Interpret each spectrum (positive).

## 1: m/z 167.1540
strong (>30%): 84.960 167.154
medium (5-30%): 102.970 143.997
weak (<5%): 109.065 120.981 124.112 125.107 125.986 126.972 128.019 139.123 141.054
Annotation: Tentative composition C10H19N2+. The call may need more than this one scan. Some main peaks are unassigned, so the spectrum may be mixed. Eluted at 0.1 min.

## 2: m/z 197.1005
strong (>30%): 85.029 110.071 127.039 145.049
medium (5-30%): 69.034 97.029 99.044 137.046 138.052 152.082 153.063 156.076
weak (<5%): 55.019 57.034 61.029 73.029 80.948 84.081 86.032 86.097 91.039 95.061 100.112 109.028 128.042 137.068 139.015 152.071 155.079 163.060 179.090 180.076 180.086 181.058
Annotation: Fragments with one fitting formula: 137.046 C5H5N4O+. Eluted at 0.2 min.

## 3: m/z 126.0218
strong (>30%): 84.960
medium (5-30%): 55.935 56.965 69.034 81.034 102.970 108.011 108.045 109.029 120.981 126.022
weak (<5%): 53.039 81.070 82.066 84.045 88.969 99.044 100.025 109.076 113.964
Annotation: The ion is C2H8NO3S+. Some main peaks are unassigned, so the spectrum may be mixed. Eluted at 0.3 min.

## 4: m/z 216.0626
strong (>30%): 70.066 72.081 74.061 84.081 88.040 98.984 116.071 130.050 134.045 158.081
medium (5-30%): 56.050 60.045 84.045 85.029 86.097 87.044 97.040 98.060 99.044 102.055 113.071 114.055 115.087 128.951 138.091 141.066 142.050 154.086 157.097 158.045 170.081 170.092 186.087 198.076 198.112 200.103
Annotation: [M+H]+ of C5H14NO6P, probably glycerol-3-phosphoethanolamine, NCCOP(=O)(O)OCC(O)CO. This scan alone may not settle the call. Eluted at 0.3 min.
Ranked candidates for C5H14NO6P [M+H]+: glycerol-3-phosphoethanolamine, NCCOP(=O)(O)OCC(O)CO, p=0.82; other, p=0.18
Peak formulas, by exact mass: 130.050 = C5H8NO3+ (H7O3P lost); 116.071 = C5H10NO2+ (H5O4P lost); 114.055 = C5H8NO2+; 102.055 = C4H8NO2+; 99.044 = C5H7O2+; 98.984 = H4O4P+; 98.060 = C5H8NO+; 88.040 = C3H6NO2+; 87.044 = C4H7O2+; 86.097 = C5H12N+; 85.029 = C4H5O2+; 84.081 = C5H10N+; 84.045 = C4H6NO+; 74.061 = C3H8NO+; 72.081 = C4H10N+; 70.066 = C4H8N+; 60.045 = C2H6NO+; 56.050 = C3H6N+

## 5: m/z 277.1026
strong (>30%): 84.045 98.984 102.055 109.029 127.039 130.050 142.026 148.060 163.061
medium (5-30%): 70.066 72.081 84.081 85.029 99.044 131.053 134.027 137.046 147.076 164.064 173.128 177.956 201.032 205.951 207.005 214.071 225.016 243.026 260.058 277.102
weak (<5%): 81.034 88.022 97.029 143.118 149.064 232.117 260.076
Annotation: Tentatively .gamma.-Glutamyl-L-glutamic Acid, NC(CCC(=O)NC(CCC(=O)O)C(=O)O)C(=O)O (C10H16N2O7, [M+H]+). Class: Carboxylic acids and derivatives. Eluted at 0.3 min.
Ranked candidates for C10H16N2O7 [M+H]+: .gamma.-Glutamyl-L-glutamic Acid, NC(CCC(=O)NC(CCC(=O)O)C(=O)O)C(=O)O, p=0.57; Glu-glu, NC(CCC(=O)O)C(=O)NC(CCC(=O)O)C(=O)O, p=0.11; 2-[(4-amino-1-carboxy-4-oxobutyl)amino]pentanedioic acid, NC(=O)CCC(NC(CCC(=O)O)C(=O)O)C(=O)O, p=0.03; other, p=0.29
Peak formulas, by exact mass: 277.102 = precursor; 260.076 = C10H14NO7+ (NH3 lost); 214.071 = C9H12NO5+ (CH5NO2 lost); 163.061 = C6H11O5+; 148.060 = C5H10NO4+; 147.076 = C5H11N2O3+; 143.118 = C7H15N2O+; 142.026 = C6H6O4+•; 130.050 = C5H8NO3+; 127.039 = C6H7O3+; 109.029 = C6H5O2+; 102.055 = C4H8NO2+; 99.044 = C5H7O2+; 97.029 = C5H5O2+; 85.029 = C4H5O2+; 84.081 = C5H10N+; 84.045 = C4H6NO+; 81.034 = C5H5O+; 72.081 = C4H10N+; 70.066 = C4H8N+

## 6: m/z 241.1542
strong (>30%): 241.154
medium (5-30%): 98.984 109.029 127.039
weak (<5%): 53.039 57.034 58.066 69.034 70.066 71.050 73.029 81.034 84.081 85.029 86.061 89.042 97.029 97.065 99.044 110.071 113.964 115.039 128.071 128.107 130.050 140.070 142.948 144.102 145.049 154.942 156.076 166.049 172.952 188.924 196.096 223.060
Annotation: Tentative composition C12H21N2O3+. This scan alone may not settle the call. Eluted at 0.4 min.
Peak formulas, by exact mass: 241.154 = precursor; 196.096 = C10H14NO3+ (C2H7N lost); 128.107 = C7H14NO+; 127.039 = C6H7O3+; 115.039 = C5H7O3+; 109.029 = C6H5O2+; 99.044 = C5H7O2+; 97.029 = C5H5O2+; 85.029 = C4H5O2+; 84.081 = C5H10N+; 81.034 = C5H5O+; 70.066 = C4H8N+; 69.034 = C4H5O+; 58.066 = C3H8N+; 57.034 = C3H5O+

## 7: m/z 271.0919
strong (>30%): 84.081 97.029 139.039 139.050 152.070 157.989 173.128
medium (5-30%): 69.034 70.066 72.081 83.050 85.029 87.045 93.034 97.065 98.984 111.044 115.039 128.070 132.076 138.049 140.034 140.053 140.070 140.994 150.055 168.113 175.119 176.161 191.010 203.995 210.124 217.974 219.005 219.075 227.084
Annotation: Ion C11H15N2O6+, likely [M+H]+ of C11H14N2O6; structure open. This scan alone may not settle the call. Eluted at 0.4 min.
Ranked candidates for C11H14N2O6 [M+H]+: 1 Beta-ribofuranosylpyridin-4-one 3-carboxamide, NC(=O)c1cn(C2OC(CO)C(O)C2O)ccc1=O, p=0.11; other, p=0.89
Peak formulas, by exact mass: 152.070 = C8H10NO2+; 150.055 = C8H8NO2+; 140.070 = C7H10NO2+; 140.034 = C6H6NO3+; 139.050 = C6H7N2O2+; 139.039 = C7H7O3+; 128.070 = C6H10NO2+; 115.039 = C5H7O3+; 111.044 = C6H7O2+; 97.065 = C6H9O+; 97.029 = C5H5O2+; 93.034 = C6H5O+; 87.045 = C4H7O2+; 85.029 = C4H5O2+; 84.081 = C5H10N+; 83.050 = C5H7O+; 72.081 = C4H10N+; 70.066 = C4H8N+; 69.034 = C4H5O+

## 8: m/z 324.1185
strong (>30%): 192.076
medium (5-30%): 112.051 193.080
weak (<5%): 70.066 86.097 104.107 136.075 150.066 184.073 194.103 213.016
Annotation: Ion C14H18N3O6+, likely [M+H]+ of C14H17N3O6; structure open. This scan alone may not settle the call. Eluted at 0.5 min.
Ranked candidates for C14H17N3O6 [M+H]+: C#CCCC(=O)Nc1ccn(C2OC(CO)C(O)C2O)c(=O)n1 (in silico), p=0.15; other, p=0.85
Peak formulas, by exact mass: 192.076 = C9H10N3O2+; 112.051 = C4H6N3O+

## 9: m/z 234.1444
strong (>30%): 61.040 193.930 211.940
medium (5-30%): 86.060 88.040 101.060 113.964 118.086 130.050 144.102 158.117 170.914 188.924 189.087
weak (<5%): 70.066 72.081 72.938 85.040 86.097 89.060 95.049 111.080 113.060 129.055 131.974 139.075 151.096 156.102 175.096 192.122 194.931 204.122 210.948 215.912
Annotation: Fragments with one fitting formula: 144.102 C7H14NO2+, 130.050 C5H8NO3+, 118.086 C5H12NO2+, 101.060 C5H9O2+, 88.040 C3H6NO2+, 86.060 C4H8NO+. Eluted at 0.5 min.

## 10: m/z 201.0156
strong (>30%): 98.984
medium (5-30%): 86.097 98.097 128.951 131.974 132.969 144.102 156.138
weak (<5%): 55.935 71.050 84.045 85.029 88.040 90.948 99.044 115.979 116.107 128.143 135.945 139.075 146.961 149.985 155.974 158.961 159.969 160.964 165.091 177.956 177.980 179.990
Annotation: Ion C4H10O7P+, likely [M+H]+ of C4H9O7P; structure open. Eluted at 0.5 min.
Ranked candidates for C4H9O7P [M+H]+: Erythrose 4-phosphate, O=CC(O)C(O)COP(=O)(O)O, p=0.27; [(2R)-1,4-dihydroxy-3-oxobutan-2-yl] dihydrogen phosphate, O=C(CO)C(CO)OP(=O)(O)O, p=0.05; phosphono 2,3-dihydroxybutanoate, CC(O)C(O)C(=O)OP(=O)(O)O, p=0.03; other, p=0.65
Peak formulas, by exact mass: 132.969 = C3H2O4P+ (CH8O3 lost); 98.984 = H4O4P+; 85.029 = C4H5O2+

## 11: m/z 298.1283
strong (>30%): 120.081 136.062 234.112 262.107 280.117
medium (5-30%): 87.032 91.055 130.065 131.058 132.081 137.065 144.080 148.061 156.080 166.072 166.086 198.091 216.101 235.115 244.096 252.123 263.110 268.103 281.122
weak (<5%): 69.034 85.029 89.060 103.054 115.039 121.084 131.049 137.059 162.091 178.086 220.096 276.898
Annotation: Ion C14H20NO6+, likely [M+H]+ of C14H19NO6; structure open. Class: Carboxylic acids and derivatives. Eluted at 0.5 min.
Ranked candidates for C14H19NO6 [M+H]+: O=C(O)C(Cc1ccccc1)NCC(=O)C(O)C(O)CO, p=0.17; O=C(O)C(Cc1ccccc1)NCC1(O)OCC(O)C1O, p=0.14; other, p=0.69
Peak formulas, by exact mass: 280.117 = C14H18NO5+ (H2O lost); 262.107 = C14H16NO4+ (2 H2O lost); 252.123 = C13H18NO4+ (CH2O2 lost); 244.096 = C14H14NO3+ (3 H2O lost); 234.112 = C13H16NO3+ (CH2O2 + H2O lost); 216.101 = C13H14NO2+ (CH6O4 lost); 198.091 = C13H12NO+; 166.086 = C9H12NO2+; 162.091 = C10H12NO+; 156.080 = C11H10N+; 148.061 = C5H10NO4+; 144.080 = C10H10N+; 132.081 = C9H10N+; 130.065 = C9H8N+; 120.081 = C8H10N+; 115.039 = C5H7O3+; 91.055 = C7H7+; 85.029 = C4H5O2+

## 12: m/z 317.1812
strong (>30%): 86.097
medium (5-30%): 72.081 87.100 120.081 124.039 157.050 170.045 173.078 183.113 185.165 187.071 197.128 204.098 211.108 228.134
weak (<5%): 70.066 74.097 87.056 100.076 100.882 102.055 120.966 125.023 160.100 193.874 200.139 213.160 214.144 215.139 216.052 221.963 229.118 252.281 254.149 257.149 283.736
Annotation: Ion C13H25N4O5+, likely [M+H]+ of C13H24N4O5; structure open. Eluted at 0.5 min.
Peak formulas, by exact mass: 254.149 = C12H20N3O3+ (CH5NO2 lost); 228.134 = C10H18N3O3+ (C3H7NO2 lost); 213.160 = C11H21N2O2+; 211.108 = C10H15N2O3+; 204.098 = C7H14N3O4+; 200.139 = C9H18N3O2+; 197.128 = C10H17N2O2+; 187.071 = C7H11N2O4+; 185.165 = C10H21N2O+; 183.113 = C9H15N2O2+; 170.045 = C7H8NO4+; 157.050 = C7H9O4+; 125.023 = C6H5O3+; 124.039 = C6H6NO2+; 120.081 = C8H10N+; 102.055 = C4H8NO2+; 100.076 = C5H10NO+; 86.097 = C5H12N+; 74.097 = C4H12N+; 72.081 = C4H10N+

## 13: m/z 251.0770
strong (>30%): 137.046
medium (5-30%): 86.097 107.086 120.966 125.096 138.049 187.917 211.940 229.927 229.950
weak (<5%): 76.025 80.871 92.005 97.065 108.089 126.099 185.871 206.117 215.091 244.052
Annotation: Tentative composition C9H16NO5S+. The selected precursor is its M+1 isotope peak. Eluted at 0.6 min.

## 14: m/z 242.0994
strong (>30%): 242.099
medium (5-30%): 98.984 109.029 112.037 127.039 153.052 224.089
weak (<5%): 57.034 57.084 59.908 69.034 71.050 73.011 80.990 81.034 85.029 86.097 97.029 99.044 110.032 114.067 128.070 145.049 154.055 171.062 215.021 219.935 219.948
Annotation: [M+Na]+ of C9H17NO5, probably pantothenic acid, CC(C)(CO)C(O)C(=O)NCCC(=O)O. Eluted at 0.6 min.
Ranked candidates for C9H17NO5 [M+Na]+: pantothenic acid, CC(C)(CO)C(O)C(=O)NCCC(=O)O, p=0.79; other, p=0.21
Peak formulas, by exact mass: 242.099 = precursor; 224.089 = C9H15NNaO4+ (H2O lost); 171.062 = C6H12NaO4+ (C3H5NO lost); 153.052 = C6H10NaO3+ (C3H7NO2 lost); 145.049 = C6H9O4+ (C3H8NNaO lost); 128.070 = C6H10NO2+; 127.039 = C6H7O3+; 112.037 = C3H7NNaO2+; 109.029 = C6H5O2+; 99.044 = C5H7O2+; 97.029 = C5H5O2+; 86.097 = C5H12N+; 85.029 = C4H5O2+; 81.034 = C5H5O+; 69.034 = C4H5O+; 57.034 = C3H5O+

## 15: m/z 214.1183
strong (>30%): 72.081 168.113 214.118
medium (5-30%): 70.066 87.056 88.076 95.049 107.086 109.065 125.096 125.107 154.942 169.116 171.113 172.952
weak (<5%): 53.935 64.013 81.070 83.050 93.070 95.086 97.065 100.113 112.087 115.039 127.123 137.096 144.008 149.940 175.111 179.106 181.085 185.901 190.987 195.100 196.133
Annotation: Ion C9H16N3O3+, likely [M+H]+ of C9H15N3O3; structure open. Class: Carboxylic acids and derivatives. Eluted at 0.6 min.
Peak formulas, by exact mass: 214.118 = precursor; 171.113 = C8H15N2O2+ (HNCO lost); 168.113 = C8H14N3O+ (CH2O2 lost); 125.107 = C7H13N2+ (C2H3NO3 lost); 125.096 = C8H13O+ (CH3N3O2 lost); 109.065 = C7H9O+; 107.086 = C8H11+; 95.049 = C6H7O+; 88.076 = C4H10NO+; 87.056 = C3H7N2O+; 83.050 = C5H7O+; 72.081 = C4H10N+; 70.066 = C4H8N+

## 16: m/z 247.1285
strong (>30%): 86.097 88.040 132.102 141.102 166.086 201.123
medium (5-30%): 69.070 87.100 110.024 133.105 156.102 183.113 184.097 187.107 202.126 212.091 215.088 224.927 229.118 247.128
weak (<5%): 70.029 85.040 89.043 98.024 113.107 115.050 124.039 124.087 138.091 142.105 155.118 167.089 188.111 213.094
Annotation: Ion C10H19N2O5+, likely [M+H]+ of C10H18N2O5; structure open. Class: Carboxylic acids and derivatives. Eluted at 0.7 min.
Ranked candidates for C10H18N2O5 [M+H]+: aspartylleucine, CC(C)CC(NC(=O)C(N)CC(=O)O)C(=O)O, p=0.30; Asp-Ile, CCC(C)C(NC(=O)C(N)CC(=O)O)C(=O)O, p=0.23; other, p=0.47
Peak formulas, by exact mass: 247.128 = precursor; 229.118 = C10H17N2O4+ (H2O lost); 212.091 = C10H14NO4+ (H2O + NH3 lost); 201.123 = C9H17N2O3+ (CH2O2 lost); 187.107 = C8H15N2O3+ (C2H4O2 lost); 184.097 = C9H14NO3+ (CH5NO2 lost); 183.113 = C9H15N2O2+ (CH2O2 + H2O lost); 166.086 = C9H12NO2+ (CH7NO3 lost); 156.102 = C8H14NO2+ (C2H5NO3 lost); 155.118 = C8H15N2O+ (C2H4O4 lost); 141.102 = C7H13N2O+; 132.102 = C6H14NO2+; 113.107 = C6H13N2+; 110.024 = C5H4NO2+; 98.024 = C4H4NO2+; 88.040 = C3H6NO2+; 86.097 = C5H12N+; 85.040 = C3H5N2O+; 69.070 = C5H9+

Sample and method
Species: Homo sapiens
Mass spectrometer: Q Exactive
Study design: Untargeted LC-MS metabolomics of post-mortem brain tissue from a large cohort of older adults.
Material: brain tissue
Study: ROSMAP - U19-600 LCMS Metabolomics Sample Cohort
Tags: brain
Repository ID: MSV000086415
